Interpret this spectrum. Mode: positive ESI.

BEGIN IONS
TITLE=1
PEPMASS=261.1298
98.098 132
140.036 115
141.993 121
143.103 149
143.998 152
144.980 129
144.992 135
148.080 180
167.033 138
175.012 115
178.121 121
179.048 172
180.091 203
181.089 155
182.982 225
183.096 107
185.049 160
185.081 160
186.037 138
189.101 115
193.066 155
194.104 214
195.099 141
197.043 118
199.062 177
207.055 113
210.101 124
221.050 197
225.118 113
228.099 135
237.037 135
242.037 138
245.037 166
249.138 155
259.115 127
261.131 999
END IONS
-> Mass differences fit C5H8 to 193.066. Formula: undetermined. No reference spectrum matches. RT 66 s.

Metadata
Organism or sample type: Homo sapiens
Mass spectrometer: maXis (Bruker Daltonics maXis series)
Preparation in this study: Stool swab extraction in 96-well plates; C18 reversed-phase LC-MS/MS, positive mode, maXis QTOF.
Material: human stool
Title: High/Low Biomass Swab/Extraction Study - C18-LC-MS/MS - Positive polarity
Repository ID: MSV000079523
